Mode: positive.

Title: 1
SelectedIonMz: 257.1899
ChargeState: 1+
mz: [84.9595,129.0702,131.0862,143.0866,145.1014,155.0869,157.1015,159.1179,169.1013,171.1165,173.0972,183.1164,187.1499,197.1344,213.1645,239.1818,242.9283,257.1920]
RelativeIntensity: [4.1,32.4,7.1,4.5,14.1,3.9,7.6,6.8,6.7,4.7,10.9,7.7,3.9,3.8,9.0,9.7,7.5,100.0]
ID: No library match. No formula scored well. Small ions: 171.1165 C13H15+, 169.1013 C13H13+, 157.1015 C12H13+, 145.1014 C11H13+, 131.0862 C10H11+, 129.0702 C10H9+. Elutes at 12.0 min. Collision energy 32.

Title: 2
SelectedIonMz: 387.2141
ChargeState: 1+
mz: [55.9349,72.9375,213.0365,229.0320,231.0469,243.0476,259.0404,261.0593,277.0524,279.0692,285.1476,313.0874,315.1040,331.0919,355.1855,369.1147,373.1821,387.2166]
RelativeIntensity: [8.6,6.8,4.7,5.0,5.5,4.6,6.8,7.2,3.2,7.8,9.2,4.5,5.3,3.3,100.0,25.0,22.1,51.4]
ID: Ion formula C21H32NaO5+; adduct and structure open. A better scan would help confirm this. The spectrum may be mixed. Elutes at 12.0 min. Collision energy 32.

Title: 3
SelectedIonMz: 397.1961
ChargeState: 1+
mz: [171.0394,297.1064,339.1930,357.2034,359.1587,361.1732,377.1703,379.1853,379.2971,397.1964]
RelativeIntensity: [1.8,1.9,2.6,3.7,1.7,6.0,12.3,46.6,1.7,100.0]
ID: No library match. No formula scored well. Precursor loses H2O to 379.1853. Elutes at 12.0 min. Collision energy 32.

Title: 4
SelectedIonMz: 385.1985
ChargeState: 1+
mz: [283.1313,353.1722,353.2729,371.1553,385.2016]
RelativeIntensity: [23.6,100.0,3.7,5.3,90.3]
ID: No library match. Tentative formulas, best first: C21H30NaO5+, score 0.52. The first would be C21H30O5 as [M+Na]+. If C21H30NaO5+: fragment formulas: 353.1722 C20H26NaO4+, 283.1313 C16H20NaO3+. Precursor loses CH4O to 353.1722. Elutes at 12.0 min. Collision energy 32.

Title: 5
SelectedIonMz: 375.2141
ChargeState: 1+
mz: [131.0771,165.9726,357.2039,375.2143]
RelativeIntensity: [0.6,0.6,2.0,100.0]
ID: [M+Na]+ of C20H32O5; a weak lead is Prostaglandin E2, CCCCCC(O)C=CC1C(O)CC(=O)C1CC=CCCCC(=O)O or something close to it. Class: Fatty Acyls. Elutes at 12.0 min. Collision energy 32.
Peaks: m/z 357.2039 C20H30NaO4+ (H2O lost); m/z 375.2143 C20H32NaO5+ precursor
Possible structures for C20H32O5 [M+Na]+ (probability): Prostaglandin E2, CCCCCC(O)C=CC1C(O)CC(=O)C1CC=CCCCC(=O)O: 0.41; PGI2, CCCCCC(O)C=CC1C(O)CC2OC(=CCCCC(=O)O)CC21: 0.18; PGD2 (LMFA03010004), CCCCCC(O)C=CC1C(=O)CC(O)C1CC=CCCCC(=O)O: 0.07; CCCCCC1C(=O)CC(O)C1C=CC(O)CC=CCCCC(=O)O: 0.04; Prostaglandin H2, CCCCCC(O)C=CC1C2CC(OO2)C1CC=CCCCC(=O)O: 0.03; something else: 0.27

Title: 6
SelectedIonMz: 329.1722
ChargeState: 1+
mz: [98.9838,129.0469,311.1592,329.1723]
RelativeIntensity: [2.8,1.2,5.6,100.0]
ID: Best ion formula, uncertain: C18H26NaO4+. A better scan would help confirm this. Elutes at 12.0 min. Collision energy 32.

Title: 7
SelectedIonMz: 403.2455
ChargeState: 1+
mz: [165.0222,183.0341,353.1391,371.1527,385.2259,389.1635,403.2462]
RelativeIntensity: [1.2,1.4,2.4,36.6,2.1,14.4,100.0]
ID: Best ion formula, uncertain: C22H36NaO5+. The spectrum may be mixed. Elutes at 12.0 min. Collision energy 32.

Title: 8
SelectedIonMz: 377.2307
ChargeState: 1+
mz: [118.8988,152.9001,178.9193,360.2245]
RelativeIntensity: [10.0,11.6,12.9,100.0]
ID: Best ion formula, uncertain: C20H34NaO5+. Another ion of the same compound would help confirm this. Elutes at 12.0 min. Collision energy 32.

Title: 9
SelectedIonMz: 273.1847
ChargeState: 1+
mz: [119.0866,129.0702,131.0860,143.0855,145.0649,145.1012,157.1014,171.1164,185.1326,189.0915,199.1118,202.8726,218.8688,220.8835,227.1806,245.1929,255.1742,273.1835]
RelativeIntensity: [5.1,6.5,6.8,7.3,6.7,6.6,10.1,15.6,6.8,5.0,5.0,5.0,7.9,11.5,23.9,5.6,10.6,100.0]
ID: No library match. No formula scored well. Precursor loses H2O to 255.1742, CH2O2 to 227.1806. Small ions: 171.1164 C13H15+, 157.1014 C12H13+, 145.1012 C11H13+, 143.0855 C11H11+, 131.0860 C10H11+, 129.0702 C10H9+. Elutes at 12.0 min. Collision energy 32.

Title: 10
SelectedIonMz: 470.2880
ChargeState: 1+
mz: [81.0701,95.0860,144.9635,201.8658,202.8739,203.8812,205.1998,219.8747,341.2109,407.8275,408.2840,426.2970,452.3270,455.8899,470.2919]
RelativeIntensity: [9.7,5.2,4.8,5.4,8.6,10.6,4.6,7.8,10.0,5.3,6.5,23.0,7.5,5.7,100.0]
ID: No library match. No formula scored well. Small ions: 95.0860 C7H11+, 81.0701 C6H9+. Elutes at 12.0 min. Collision energy 32.

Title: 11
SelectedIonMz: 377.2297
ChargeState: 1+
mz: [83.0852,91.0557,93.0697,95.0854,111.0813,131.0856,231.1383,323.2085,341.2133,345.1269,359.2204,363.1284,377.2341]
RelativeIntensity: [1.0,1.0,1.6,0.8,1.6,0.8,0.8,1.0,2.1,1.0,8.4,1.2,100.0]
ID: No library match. No formula scored well. Precursor loses H2O to 359.2204. Small ions: 131.0856 C10H11+, 95.0854 C7H11+, 93.0697 C7H9+, 83.0852 C6H11+. Elutes at 12.0 min. Collision energy 32.

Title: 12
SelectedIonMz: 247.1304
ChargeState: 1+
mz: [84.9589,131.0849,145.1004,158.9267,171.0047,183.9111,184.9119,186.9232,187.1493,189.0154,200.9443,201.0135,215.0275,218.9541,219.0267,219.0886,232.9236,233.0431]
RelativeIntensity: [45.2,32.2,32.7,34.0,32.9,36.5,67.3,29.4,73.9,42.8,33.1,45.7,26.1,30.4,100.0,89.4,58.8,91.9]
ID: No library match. No formula scored well. Elutes at 12.1 min. Collision energy 32.

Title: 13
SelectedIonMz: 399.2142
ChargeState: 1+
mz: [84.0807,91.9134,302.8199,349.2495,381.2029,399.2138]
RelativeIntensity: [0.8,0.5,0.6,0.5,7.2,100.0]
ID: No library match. No formula scored well. Precursor loses H2O to 381.2029. Small ions: 84.0807 C5H10N+. Elutes at 12.1 min. Collision energy 32.

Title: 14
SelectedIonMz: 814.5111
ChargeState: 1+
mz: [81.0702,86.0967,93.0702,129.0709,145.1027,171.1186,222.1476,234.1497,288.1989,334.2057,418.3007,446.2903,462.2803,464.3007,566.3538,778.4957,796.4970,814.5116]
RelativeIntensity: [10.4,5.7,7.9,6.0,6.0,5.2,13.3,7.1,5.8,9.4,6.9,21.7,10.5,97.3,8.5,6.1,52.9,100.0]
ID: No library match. No formula scored well. Small ions: 93.0702 C7H9+, 86.0967 C5H12N+, 81.0702 C6H9+. Elutes at 12.1 min. Collision energy 32.

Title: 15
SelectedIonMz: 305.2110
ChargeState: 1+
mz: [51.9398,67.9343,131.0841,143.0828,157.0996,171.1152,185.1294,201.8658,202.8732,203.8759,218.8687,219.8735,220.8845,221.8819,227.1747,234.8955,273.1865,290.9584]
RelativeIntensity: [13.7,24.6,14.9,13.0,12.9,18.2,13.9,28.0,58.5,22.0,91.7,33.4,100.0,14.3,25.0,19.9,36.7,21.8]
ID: Best ion formula, uncertain: C19H29O3+. Another ion of the same compound would help confirm this. Some main peaks are unassigned, so the spectrum may be mixed. The spectrum may be mixed. Elutes at 12.1 min. Collision energy 32.

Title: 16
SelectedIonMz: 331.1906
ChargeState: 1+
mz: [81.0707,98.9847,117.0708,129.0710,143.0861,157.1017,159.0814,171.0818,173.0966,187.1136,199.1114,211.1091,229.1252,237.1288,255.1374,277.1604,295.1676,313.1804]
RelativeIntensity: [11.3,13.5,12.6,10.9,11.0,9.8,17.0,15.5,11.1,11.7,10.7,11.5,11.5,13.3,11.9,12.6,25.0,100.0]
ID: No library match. No formula scored well. Precursor loses H2O to 313.1804. Small ions: 157.1017 C12H13+, 143.0861 C11H11+. Elutes at 12.1 min. Collision energy 32.

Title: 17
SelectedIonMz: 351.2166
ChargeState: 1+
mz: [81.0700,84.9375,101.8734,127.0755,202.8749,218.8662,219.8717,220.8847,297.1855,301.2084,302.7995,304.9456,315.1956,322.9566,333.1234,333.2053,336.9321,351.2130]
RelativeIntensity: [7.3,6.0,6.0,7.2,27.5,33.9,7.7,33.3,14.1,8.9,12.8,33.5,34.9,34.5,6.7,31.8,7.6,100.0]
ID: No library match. No formula scored well. Precursor loses H2O to 333.2053, 2 H2O to 315.1956, 3 H2O to 297.1855. Small ions: 127.0755 C7H11O2+, 81.0700 C6H9+. Elutes at 12.1 min. Collision energy 32.

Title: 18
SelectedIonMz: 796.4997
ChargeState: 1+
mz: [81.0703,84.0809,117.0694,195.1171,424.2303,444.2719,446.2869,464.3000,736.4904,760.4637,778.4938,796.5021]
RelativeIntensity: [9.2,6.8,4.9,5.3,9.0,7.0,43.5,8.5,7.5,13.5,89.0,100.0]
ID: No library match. No formula scored well. Small ions: 84.0809 C5H10N+, 81.0703 C6H9+. Elutes at 12.1 min. Collision energy 32.

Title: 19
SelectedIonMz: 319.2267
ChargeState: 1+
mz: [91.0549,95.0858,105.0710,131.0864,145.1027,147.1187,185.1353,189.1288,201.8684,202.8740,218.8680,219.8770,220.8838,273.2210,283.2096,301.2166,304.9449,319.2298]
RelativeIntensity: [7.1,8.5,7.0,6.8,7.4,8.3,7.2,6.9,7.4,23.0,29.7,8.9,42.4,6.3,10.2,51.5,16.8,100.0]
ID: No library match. No formula scored well. Precursor loses H2O to 301.2166, CH2O2 to 273.2210. Small ions: 95.0858 C7H11+, 91.0549 C7H7+. Elutes at 12.1 min. Collision energy 32.

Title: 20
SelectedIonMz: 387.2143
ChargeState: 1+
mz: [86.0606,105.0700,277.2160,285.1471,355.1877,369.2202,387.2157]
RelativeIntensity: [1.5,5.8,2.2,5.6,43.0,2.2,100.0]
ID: Likely formula C21H32O5 ([M+Na]+, ion C21H32NaO5+). Elutes at 12.1 min. Collision energy 32.
Peaks: m/z 105.0700 C8H9+; m/z 277.2160 C18H29O2+; m/z 285.1471 C16H22NaO3+; m/z 355.1877 C20H28NaO4+ (CH4O lost); m/z 387.2157 C21H32NaO5+ precursor
Possible structures for C21H32O5 [M+Na]+ (probability): Hericenol D, COCc1c(CO)cc(OC)c(CC=C(C)CC=CC(C)(C)OC)c1O: 0.12; COC(C)(C)C(O)CCC(C)C1CCC(C)c2c(O)cc(C(=O)O)cc21: 0.06; COCc1c(CO)cc(OC)c(CC=C(C)CC(C=C(C)C)OC)c1O: 0.04; something else: 0.78

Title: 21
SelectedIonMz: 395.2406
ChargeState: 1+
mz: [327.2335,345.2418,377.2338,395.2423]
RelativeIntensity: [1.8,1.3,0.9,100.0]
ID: Best ion formula, uncertain: C20H36NaO6+. Another ion of the same compound would help confirm this. Elutes at 12.1 min. Collision energy 32.

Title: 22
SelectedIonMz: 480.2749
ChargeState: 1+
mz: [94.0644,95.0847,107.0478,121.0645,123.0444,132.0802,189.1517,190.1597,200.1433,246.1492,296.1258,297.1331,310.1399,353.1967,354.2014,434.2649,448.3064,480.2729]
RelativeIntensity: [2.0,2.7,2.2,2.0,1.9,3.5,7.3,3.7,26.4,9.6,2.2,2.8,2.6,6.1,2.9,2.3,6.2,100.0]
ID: Likely formula C29H37NO5 ([M+H]+, ion C29H38NO5+). Elutes at 12.1 min. Collision energy 32.
Peaks: m/z 94.0644 C6H8N+; m/z 95.0847 C7H11+; m/z 121.0645 C8H9O+; m/z 123.0444 C7H7O2+; m/z 132.0802 C9H10N+; m/z 189.1517 C13H19N+•; m/z 190.1597 C13H20N+; m/z 200.1433 C14H18N+; m/z 246.1492 C15H20NO2+; m/z 480.2729 C29H38NO5+ precursor

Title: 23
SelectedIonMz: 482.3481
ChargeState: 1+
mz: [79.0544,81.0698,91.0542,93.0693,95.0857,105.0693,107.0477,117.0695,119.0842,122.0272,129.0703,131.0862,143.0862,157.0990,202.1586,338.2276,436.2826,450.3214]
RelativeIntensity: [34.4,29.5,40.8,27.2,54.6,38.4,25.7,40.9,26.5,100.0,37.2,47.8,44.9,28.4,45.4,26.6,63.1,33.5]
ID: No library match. No formula scored well. Precursor loses CH4O to 450.3214. Small ions: 143.0862 C11H11+, 131.0862 C10H11+, 129.0703 C10H9+, 117.0695 C9H9+, 95.0857 C7H11+, 91.0542 C7H7+, 81.0698 C6H9+, 79.0544 C6H7+. Often a marker: 91.0542 (benzyl or tropylium); isomers are possible. The spectrum may be mixed. Elutes at 12.1 min. Collision energy 32.

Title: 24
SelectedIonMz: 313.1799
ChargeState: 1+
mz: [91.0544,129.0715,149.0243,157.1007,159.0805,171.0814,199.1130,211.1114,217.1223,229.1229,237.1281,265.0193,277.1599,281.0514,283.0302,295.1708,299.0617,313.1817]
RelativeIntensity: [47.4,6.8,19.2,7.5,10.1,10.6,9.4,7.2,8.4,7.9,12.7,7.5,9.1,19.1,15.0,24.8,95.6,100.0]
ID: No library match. No formula scored well. Small ions: 91.0544 C7H7+. Often a marker: 91.0544 (benzyl or tropylium); isomers are possible. Elutes at 12.1 min. Collision energy 32.

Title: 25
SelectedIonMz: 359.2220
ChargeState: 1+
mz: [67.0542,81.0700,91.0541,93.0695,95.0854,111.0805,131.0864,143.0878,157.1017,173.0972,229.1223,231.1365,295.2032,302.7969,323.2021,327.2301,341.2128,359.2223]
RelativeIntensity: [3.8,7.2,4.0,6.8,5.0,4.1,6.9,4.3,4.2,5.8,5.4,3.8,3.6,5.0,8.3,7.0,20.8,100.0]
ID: Ion formula C22H31O4+; adduct and structure open. Class: Fatty Acyls. Elutes at 12.1 min. Collision energy 32.
Peaks: m/z 67.0542 C5H7+; m/z 81.0700 C6H9+; m/z 91.0541 C7H7+; m/z 93.0695 C7H9+; m/z 95.0854 C7H11+; m/z 111.0805 C7H11O+; m/z 131.0864 C10H11+; m/z 157.1017 C12H13+; m/z 173.0972 C12H13O+; m/z 229.1223 C15H17O2+; m/z 359.2223 C22H31O4+ precursor

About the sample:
Sample origin: Homo sapiens
MS platform: Thermo Q Exactive HF-X Orbitrap
Sample metadata: birth outcome: Not-live birth; material: seminal plasma; clinical group: low semen quality; chromatography: Reversed phase; Acquity UPLC HSS T3 C18 (100 x 2.1mm, 1.8um); seminal quality: LSQ
Project: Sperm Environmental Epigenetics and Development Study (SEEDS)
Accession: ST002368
